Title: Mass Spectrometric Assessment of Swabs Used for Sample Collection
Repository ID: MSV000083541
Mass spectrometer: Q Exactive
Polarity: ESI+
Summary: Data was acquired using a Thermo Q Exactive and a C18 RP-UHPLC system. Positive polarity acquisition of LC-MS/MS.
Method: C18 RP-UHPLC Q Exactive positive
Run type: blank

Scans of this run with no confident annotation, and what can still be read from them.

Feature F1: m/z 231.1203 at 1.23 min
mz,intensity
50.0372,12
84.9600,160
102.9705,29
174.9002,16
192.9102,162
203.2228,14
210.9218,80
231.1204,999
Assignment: Likely inorganic or metal-containing ion. Confidence 0.80.

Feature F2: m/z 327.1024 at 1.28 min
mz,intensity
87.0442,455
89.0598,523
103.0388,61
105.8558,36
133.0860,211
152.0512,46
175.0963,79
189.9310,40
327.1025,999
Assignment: Small ions: 103.0388 C4H7O3+, 89.0598 C4H9O2+, 87.0442 C4H7O2+. Often a marker: 89.0598 (polyethylene glycol unit); isomers are possible.

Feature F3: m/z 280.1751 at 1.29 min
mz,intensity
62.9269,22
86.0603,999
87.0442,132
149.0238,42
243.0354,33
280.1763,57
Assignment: Ion formula probably C12H26NO6+. Confidence 0.70.
Ranked candidates for C12H25NO6 [M+H]+: 0.07 NCCCC(=O)OCCOCCOCCOCCO | 0.04 4-[2-[2-[2-(2-hydroxyethoxy)ethoxy]ethoxy]ethoxy]butanamide, NC(=O)CCCOCCOCCOCCOCCO | 0.89 other
Assigned peaks: 86.0603: C4H8NO+ | 87.0442: C4H7O2+ | 280.1763: C12H26NO6+ (precursor)

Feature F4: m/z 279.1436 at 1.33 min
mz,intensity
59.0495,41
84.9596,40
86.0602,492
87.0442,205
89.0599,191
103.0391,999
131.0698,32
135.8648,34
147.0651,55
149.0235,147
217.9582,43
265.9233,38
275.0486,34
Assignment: Ion formula probably C12H23O7+. Confidence 0.50.
Ranked candidates for C12H22O7 [M+H]+: 0.43 1,4,7,10,13,16-hexaoxacyclooctadecan-2-one, O=C1COCCOCCOCCOCCOCCO1 | 0.57 other
Assigned peaks: 59.0495: C3H7O+ | 87.0442: C4H7O2+ | 89.0599: C4H9O2+ | 103.0391: C4H7O3+ | 147.0651: C6H11O4+ | 149.0235: C8H5O3+

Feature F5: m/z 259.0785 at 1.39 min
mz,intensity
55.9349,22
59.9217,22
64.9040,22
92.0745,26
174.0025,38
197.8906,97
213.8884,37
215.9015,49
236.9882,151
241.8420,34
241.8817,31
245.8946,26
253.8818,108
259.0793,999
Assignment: Ion formula probably C9H16NaO7+. This ion alone may not settle the call.

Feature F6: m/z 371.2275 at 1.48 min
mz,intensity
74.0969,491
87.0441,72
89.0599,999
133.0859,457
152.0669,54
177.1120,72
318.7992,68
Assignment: [M+H]+ of C16H34O9, probably Octaethylene glycol, OCCOCCOCCOCCOCCOCCOCCOCCO. Confidence 0.75.
Ranked candidates for C16H34O9 [M+H]+: 0.75 Octaethylene glycol, OCCOCCOCCOCCOCCOCCOCCOCCO | 0.25 other
Assigned peaks: 87.0441: C4H7O2+ | 89.0599: C4H9O2+

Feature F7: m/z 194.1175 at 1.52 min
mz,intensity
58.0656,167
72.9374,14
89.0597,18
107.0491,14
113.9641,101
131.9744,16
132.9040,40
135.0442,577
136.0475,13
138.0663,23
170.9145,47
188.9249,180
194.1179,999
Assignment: C11H16NO2+; most likely C11H16NO2 as [M]+. No structure assigned. Confidence 0.83.
Ranked candidates for C11H16NO2 [M]+: 0.50 (4-carboxyphenyl)methyl-trimethylazanium, C[N+](C)(C)Cc1ccc(C(=O)O)cc1 | 0.03 (3-carboxyphenyl)methyl-trimethylazanium, C[N+](C)(C)Cc1cccc(C(=O)O)c1 | 0.47 other
Assigned peaks: 58.0656: C3H8N+ | 135.0442: C8H7O2+ (C3H9N lost) | 194.1179: C11H16NO2+ (precursor)

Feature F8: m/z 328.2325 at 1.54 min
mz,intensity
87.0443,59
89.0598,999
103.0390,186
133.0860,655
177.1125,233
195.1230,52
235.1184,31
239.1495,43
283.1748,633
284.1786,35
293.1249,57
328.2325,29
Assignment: Tentatively CCOCCOCCOCCOCCOCCOCCO (C14H30O7, [M+NH4]+). Class: Organooxygen compounds. Confidence 0.62.
Ranked candidates for C14H30O7 [M+NH4]+: 0.62 CCOCCOCCOCCOCCOCCOCCO | 0.38 other
Assigned peaks: 87.0443: C4H7O2+ | 89.0598: C4H9O2+ | 103.0390: C4H7O3+ | 195.1230: C8H19O5+ | 239.1495: C10H23O6+ (C4H11NO lost) | 283.1748: C12H27O7+ (C2H7N lost) | 328.2325: C14H34NO7+ (precursor)

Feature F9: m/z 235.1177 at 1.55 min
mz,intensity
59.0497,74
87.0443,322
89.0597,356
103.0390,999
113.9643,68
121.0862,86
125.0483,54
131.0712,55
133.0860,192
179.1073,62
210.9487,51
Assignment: C10H19O6+; most likely C10H18O6 as [M+H]+. No structure assigned. Confidence 0.71.
Ranked candidates: 0.12 O=C1COCCOCCOCCOCCO1 as [M+H]+ (in silico) | 0.05 O=C(CO)OCCOCCOCCOCCO as [M+H-H2O]+ | 0.83 other
Assigned peaks: 59.0497: C3H7O+ | 87.0443: C4H7O2+ | 89.0597: C4H9O2+ | 103.0390: C4H7O3+ | 121.0862: C5H13O3+ | 131.0712: C6H11O3+

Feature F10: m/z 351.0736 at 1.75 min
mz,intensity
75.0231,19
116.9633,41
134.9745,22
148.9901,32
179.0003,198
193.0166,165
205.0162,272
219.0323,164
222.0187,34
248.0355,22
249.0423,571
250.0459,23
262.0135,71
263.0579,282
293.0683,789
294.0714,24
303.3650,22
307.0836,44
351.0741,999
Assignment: Likely iron adduct ion: FeC12H23O8+. Confidence 0.72.

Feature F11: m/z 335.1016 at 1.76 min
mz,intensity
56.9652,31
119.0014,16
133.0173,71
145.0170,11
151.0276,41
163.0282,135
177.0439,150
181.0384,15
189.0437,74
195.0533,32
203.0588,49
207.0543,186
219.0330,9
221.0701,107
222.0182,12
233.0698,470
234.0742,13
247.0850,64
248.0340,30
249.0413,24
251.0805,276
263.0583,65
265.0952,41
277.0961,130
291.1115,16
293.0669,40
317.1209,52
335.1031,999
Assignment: Likely metal adduct ion. Confidence 0.61.

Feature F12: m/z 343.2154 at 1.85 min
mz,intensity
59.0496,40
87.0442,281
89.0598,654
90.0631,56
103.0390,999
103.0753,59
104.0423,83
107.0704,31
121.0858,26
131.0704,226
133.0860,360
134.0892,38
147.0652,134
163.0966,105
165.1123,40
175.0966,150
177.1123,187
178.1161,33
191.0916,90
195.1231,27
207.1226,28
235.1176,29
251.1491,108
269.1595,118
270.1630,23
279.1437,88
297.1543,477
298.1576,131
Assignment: Ion formula probably C14H32NO8+. The selected precursor is its M+1 isotope peak. Confidence 0.72.

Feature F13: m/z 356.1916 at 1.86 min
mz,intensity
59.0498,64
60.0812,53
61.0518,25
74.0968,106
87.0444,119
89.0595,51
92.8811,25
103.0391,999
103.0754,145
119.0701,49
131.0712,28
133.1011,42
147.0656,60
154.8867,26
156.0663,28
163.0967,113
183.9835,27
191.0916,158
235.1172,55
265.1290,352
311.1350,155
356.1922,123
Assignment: Tentatively CCOC(=O)COCCOCCOCCOCCOCC(=O)O (C14H26O9, [M+NH4]+). Class: Carboxylic acids and derivatives. Confidence 0.69.
Ranked candidates for C14H26O9 [M+NH4]+: 0.69 CCOC(=O)COCCOCCOCCOCCOCC(=O)O | 0.31 other
Assigned peaks: 59.0498: C3H7O+ | 87.0444: C4H7O2+ | 89.0595: C4H9O2+ | 103.0391: C4H7O3+ | 103.0754: C5H11O2+ | 119.0701: C5H11O3+ | 147.0656: C6H11O4+ | 163.0967: C7H15O4+ | 191.0916: C8H15O5+ | 235.1172: C10H19O6+ | 265.1290: C11H21O7+ (C3H9NO2 lost) | 311.1350: C12H23O9+ (C2H7N lost) | 356.1922: C14H30NO9+ (precursor)

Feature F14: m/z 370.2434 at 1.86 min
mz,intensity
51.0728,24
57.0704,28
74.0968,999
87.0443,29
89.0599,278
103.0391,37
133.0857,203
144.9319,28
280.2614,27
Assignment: Ion formula probably C16H36NO8+. This ion alone may not settle the call. Confidence 0.87.
Assigned peaks: 74.0968: C4H12N+ | 89.0599: C4H9O2+

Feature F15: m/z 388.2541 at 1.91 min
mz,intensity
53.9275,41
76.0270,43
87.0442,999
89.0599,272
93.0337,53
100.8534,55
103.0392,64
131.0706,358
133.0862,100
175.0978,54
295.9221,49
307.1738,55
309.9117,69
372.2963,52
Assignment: Tentatively Octaethylene glycol, OCCOCCOCCOCCOCCOCCOCCOCCO (C16H34O9, [M+NH4]+). Class: Organooxygen compounds. Confidence 0.63.
Ranked candidates for C16H34O9 [M+NH4]+: 0.63 Octaethylene glycol, OCCOCCOCCOCCOCCOCCOCCOCCO | 0.37 other
Assigned peaks: 87.0442: C4H7O2+ | 89.0599: C4H9O2+ | 93.0337: C6H5O+ | 103.0392: C4H7O3+ | 131.0706: C6H11O3+

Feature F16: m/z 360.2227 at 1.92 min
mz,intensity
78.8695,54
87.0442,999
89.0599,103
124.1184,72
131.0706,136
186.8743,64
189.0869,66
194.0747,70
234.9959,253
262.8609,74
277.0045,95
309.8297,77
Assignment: Ion formula probably C14H34NO9+. This ion alone may not settle the call. Confidence 0.56.
Assigned peaks: 87.0442: C4H7O2+ | 89.0599: C4H9O2+ | 131.0706: C6H11O3+

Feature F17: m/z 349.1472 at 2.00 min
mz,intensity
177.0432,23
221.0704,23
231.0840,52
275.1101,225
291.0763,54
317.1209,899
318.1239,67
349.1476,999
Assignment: C13H26NaO9+; most likely C13H26O9 as [M+Na]+. No structure assigned. Confidence 0.80.
Assigned peaks: 231.0840: C8H16NaO6+ | 275.1101: C10H20NaO7+ (C3H6O2 lost) | 317.1209: C12H22NaO8+ (CH4O lost) | 349.1476: C13H26NaO9+ (precursor)

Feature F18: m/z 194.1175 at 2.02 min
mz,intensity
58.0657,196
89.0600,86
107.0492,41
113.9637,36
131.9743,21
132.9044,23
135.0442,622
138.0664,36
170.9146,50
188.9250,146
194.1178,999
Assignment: C11H16NO2+; most likely C11H16NO2 as [M]+. No structure assigned. Confidence 0.82.
Ranked candidates for C11H16NO2 [M]+: 0.50 (4-carboxyphenyl)methyl-trimethylazanium, C[N+](C)(C)Cc1ccc(C(=O)O)cc1 | 0.03 (3-carboxyphenyl)methyl-trimethylazanium, C[N+](C)(C)Cc1cccc(C(=O)O)c1 | 0.47 other
Assigned peaks: 58.0657: C3H8N+ | 107.0492: C7H7O+ (C4H9NO lost) | 135.0442: C8H7O2+ (C3H9N lost) | 194.1178: C11H16NO2+ (precursor)

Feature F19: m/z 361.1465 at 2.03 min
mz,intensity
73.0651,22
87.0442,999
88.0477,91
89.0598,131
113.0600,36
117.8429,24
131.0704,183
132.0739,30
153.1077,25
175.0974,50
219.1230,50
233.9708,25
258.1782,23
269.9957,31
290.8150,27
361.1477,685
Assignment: Ion formula probably C14H26NaO9+. Confidence 0.60.
Ranked candidates for C14H26O9 [M+Na]+: 0.48 CC(=O)OCCOCCOCCOCCOCCOCC(=O)O | 0.52 other
Assigned peaks: 87.0442: C4H7O2+ | 89.0598: C4H9O2+ | 131.0704: C6H11O3+ | 175.0974: C8H15O4+ | 219.1230: C10H19O5+ | 361.1477: C14H26NaO9+ (precursor)
